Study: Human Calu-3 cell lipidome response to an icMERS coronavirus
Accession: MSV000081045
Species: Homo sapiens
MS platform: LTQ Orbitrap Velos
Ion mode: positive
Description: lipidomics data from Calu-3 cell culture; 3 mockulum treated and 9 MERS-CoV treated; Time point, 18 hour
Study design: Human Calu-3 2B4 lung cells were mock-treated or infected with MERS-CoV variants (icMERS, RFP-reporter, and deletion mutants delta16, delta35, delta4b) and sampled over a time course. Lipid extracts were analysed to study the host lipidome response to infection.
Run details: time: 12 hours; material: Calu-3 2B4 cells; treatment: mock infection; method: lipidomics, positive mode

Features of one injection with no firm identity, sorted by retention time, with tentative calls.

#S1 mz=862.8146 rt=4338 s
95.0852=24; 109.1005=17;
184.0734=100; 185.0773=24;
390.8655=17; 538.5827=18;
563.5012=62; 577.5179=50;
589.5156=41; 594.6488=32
Small ions: 109.1005 C8H13+, 95.0852 C7H11+.

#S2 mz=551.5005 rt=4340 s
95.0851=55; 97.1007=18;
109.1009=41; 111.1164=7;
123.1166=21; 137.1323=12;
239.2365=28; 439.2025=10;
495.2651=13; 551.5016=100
The ion is C35H67O4+. Estimated probability 1.00.

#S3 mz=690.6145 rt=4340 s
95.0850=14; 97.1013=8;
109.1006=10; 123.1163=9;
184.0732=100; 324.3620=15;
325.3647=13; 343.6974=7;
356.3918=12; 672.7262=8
Small ions: 123.1163 C9H15+, 109.1006 C8H13+, 95.0850 C7H11+.

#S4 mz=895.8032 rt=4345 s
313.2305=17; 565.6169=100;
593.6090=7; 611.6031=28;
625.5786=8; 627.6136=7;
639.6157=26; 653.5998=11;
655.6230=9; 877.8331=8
The ion is C59H107O5+. A better scan would help confirm this.

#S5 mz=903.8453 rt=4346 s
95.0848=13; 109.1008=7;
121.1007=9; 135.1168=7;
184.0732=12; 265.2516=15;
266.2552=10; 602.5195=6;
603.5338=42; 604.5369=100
Ion formula probably C57H111N2O5+. This ion alone may not settle the call.

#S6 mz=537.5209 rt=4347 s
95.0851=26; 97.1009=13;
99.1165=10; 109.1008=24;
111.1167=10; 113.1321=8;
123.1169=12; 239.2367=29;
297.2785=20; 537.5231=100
Formula candidates: C35H69O3+ (score 0.78, explains 77%). Top candidate: [M+H]+ of C35H68O3. Under C35H69O3+: peaks explained: 297.2785 C19H37O2+, 239.2367 C16H31O+, 109.1008 C8H13+, 95.0851 C7H11+.

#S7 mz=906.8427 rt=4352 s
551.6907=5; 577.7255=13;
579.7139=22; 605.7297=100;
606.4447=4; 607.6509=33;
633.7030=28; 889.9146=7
Ion formula probably C57H112NO6+.

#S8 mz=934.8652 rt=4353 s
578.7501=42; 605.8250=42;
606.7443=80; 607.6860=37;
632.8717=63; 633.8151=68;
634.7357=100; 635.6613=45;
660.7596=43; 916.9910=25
Ion formula probably C59H114NO6+. The selected precursor is its M+2 isotope peak.
